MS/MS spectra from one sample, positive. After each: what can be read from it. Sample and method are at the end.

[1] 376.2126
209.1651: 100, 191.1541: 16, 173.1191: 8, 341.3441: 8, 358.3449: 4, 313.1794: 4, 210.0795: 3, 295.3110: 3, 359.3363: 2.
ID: Ion formula C21H30NO5+; adduct and structure open. This scan alone may not settle the call. Some main peaks are unassigned, so the spectrum may be mixed. RT 420 s.

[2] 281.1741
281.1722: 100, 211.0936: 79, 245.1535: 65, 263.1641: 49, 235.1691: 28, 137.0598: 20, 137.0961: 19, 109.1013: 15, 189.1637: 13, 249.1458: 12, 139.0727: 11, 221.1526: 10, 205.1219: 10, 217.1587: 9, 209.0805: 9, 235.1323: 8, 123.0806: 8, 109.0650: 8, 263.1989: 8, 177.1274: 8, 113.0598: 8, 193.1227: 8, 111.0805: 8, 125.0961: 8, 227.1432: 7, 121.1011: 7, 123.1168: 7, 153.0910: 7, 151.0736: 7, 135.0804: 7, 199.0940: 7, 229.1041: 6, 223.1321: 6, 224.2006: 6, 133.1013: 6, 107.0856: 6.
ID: Mass differences fit H2O to 263.1641, 2 H2O to 245.1535, CH2O2 to 235.1691, C2H4O2 to 221.1526. By mass alone: 133.1013 C10H13+, 123.1168 C9H15+, 121.1011 C9H13+, 109.1013 C8H13+, 109.0650 C7H9O+, 107.0856 C8H11+. RT 370 s.

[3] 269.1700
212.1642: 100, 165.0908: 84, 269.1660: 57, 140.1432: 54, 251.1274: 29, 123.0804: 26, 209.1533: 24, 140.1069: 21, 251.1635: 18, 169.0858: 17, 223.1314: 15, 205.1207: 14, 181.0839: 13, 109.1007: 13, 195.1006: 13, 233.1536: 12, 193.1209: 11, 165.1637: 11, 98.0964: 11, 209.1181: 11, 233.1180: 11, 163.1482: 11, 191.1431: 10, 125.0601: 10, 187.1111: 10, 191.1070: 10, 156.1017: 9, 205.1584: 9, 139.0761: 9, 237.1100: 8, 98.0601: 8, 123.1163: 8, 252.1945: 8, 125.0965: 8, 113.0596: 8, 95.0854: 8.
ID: By mass alone: 165.1637 C12H21+, 163.1482 C12H19+, 140.1432 C9H18N+, 125.0965 C8H13O+, 98.0964 C6H12N+, 95.0854 C7H11+. RT 282 s.

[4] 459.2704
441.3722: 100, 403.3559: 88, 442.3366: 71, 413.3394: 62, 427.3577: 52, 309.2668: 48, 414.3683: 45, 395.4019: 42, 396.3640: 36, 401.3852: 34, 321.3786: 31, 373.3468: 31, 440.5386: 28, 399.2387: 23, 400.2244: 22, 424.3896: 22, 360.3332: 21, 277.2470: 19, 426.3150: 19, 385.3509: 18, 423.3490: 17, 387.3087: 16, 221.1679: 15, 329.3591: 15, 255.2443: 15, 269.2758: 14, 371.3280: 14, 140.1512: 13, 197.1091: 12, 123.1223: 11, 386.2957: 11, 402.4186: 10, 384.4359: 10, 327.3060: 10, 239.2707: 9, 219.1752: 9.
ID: Tentative composition C22H39N2O8+. Another ion of the same compound would help confirm this. Some main peaks are unassigned, so the spectrum may be mixed. RT 448 s.

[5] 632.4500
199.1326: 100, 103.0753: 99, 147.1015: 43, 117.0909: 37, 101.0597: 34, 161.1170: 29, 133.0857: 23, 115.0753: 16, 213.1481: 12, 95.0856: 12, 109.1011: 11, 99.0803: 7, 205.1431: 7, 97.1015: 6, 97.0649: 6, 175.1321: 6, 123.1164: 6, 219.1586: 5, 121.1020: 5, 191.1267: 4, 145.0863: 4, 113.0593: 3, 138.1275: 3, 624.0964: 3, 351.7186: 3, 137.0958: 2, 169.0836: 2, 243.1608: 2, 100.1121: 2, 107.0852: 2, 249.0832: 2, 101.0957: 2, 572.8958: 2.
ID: Formula candidates: C37H62NO7+ (score 0.53, explains 100%). Under C37H62NO7+: assigned ions: 199.1326 C11H19O3+, 161.1170 C8H17O3+, 147.1015 C7H15O3+, 117.0909 C6H13O2+, 103.0753 C5H11O2+, 101.0597 C5H9O2+. RT 398 s.

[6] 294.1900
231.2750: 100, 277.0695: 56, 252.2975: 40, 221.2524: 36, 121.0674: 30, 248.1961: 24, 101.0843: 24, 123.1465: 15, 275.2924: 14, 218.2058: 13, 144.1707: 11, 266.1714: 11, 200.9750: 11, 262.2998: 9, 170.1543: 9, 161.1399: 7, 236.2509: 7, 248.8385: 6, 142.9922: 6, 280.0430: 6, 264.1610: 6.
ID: By mass alone: 170.1543 C10H20NO+, 161.1399 C6H17N4O+. RT 210 s.

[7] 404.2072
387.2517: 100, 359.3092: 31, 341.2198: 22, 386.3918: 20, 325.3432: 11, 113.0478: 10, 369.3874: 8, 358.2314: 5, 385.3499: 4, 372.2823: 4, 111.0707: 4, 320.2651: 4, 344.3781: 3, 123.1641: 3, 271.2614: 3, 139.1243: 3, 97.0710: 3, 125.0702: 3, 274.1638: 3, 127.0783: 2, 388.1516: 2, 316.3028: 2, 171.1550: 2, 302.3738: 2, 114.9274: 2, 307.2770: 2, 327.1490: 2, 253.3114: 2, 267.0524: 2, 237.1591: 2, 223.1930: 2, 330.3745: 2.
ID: Tentative composition C22H30NO6+. This scan alone may not settle the call. Some main peaks are unassigned, so the spectrum may be mixed. RT 421 s.

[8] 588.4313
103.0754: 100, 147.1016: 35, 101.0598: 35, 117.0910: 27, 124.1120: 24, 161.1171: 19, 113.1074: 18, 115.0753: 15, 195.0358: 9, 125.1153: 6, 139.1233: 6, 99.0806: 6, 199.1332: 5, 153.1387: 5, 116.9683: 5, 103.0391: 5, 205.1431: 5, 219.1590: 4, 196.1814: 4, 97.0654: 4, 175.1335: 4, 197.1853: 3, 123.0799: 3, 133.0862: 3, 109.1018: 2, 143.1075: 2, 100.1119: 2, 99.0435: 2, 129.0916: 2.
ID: Formula candidates: C29H58N5O7+ (score 0.14, explains 93%). By mass alone: 139.1233 C8H15N2+, 124.1120 C8H14N+, 113.1074 C6H13N2+. RT 408 s.

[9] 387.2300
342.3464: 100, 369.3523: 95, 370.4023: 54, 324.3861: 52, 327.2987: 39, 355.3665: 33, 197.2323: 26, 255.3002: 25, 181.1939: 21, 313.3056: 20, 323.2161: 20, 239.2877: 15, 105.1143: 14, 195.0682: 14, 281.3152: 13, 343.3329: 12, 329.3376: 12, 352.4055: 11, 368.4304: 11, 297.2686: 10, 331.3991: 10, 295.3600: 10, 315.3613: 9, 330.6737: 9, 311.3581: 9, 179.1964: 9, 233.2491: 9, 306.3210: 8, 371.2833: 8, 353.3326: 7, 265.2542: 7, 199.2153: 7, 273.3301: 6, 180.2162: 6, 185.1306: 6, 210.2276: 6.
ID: Mass differences fit CH2O2 + H2O to 323.2161. By mass alone: 105.1143 C3H13N4+. RT 390 s.

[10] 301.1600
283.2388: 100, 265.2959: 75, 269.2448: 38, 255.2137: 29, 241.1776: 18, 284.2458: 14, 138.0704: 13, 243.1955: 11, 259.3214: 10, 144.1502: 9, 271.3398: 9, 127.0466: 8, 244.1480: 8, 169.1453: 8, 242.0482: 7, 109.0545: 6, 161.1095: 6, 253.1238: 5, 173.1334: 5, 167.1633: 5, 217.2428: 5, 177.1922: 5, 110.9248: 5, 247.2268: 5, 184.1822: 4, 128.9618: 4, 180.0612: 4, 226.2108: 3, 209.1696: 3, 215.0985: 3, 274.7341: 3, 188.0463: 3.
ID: Not annotated. RT 372 s.

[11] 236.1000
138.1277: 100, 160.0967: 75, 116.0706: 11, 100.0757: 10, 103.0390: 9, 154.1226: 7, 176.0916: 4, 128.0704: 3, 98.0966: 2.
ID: By mass alone: 116.0706 C5H10NO2+, 103.0390 C4H7O3+. RT 258 s.

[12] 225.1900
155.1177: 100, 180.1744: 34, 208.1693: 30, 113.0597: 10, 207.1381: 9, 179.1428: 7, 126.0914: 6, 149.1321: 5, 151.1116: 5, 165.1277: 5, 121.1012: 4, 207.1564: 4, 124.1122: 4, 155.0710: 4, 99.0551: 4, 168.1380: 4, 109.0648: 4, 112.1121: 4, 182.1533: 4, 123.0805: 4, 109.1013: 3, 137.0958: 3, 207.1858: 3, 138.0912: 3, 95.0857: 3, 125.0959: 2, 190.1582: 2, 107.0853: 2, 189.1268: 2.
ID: No annotation. RT 378 s.

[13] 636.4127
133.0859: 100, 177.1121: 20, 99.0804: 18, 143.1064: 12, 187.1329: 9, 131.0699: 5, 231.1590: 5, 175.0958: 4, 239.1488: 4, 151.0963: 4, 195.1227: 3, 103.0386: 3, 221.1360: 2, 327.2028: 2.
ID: Fragment formulas: 177.1121 C8H17O4+, 143.1064 C8H15O2+, 133.0859 C6H13O3+, 99.0804 C6H11O+. Tentative composition C28H62NO14+. Estimated probability 0.64. RT 251 s.
Chance of each structure for C28H58O14 [M+NH4]+: OCCOCCOCCOCCOCCOCCOCCCCOCCOCCOCCOCCOCCOCCO (in silico) (0.08) | OCCOCCOCCOCCOCCOCCCCOCCOCCOCCOCCOCCOCCOCCO (in silico) (0.03) | other (0.89)

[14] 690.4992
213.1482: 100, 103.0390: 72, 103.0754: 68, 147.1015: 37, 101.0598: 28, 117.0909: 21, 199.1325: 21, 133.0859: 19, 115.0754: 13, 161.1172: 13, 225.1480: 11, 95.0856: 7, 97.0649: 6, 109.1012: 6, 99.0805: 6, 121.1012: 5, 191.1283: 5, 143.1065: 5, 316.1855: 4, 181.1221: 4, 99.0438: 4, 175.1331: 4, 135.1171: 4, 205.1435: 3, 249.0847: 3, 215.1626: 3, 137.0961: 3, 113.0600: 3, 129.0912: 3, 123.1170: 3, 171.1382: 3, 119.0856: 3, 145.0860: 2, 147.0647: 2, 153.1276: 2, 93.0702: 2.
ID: By mass alone: 109.1012 C8H13+, 103.0390 C4H7O3+, 95.0856 C7H11+. RT 443 s.

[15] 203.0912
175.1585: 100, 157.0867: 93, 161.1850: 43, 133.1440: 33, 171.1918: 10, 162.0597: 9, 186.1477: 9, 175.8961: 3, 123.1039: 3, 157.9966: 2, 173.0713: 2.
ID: Mass differences fit CH2O2 to 157.0867. By mass alone: 157.0867 C8H13O3+. RT 443 s.

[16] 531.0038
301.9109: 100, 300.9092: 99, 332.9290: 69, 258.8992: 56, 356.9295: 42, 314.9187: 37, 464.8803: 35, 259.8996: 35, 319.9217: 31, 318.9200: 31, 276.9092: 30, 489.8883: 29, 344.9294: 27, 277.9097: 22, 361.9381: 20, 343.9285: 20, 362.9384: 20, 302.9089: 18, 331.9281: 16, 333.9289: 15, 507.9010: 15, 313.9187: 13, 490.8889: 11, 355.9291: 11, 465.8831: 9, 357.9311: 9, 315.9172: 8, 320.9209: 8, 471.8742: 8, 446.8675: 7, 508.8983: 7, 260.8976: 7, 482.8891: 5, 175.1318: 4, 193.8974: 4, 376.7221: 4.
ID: Likely inorganic or metal-containing ion. Estimated probability 0.80. RT 205 s.

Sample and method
Organism: Homo sapiens
Acquired on: LTQ Orbitrap Velos
Preparation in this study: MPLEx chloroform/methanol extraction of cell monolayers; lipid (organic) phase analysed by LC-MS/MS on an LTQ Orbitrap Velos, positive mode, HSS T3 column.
Sample metadata: treatment: mock infection; time: 0 h; method: lipidomics LC-MS/MS positive mode, HSS T3 column, LTQ Orbitrap Velos; material: primary human airway epithelial cells
Dataset: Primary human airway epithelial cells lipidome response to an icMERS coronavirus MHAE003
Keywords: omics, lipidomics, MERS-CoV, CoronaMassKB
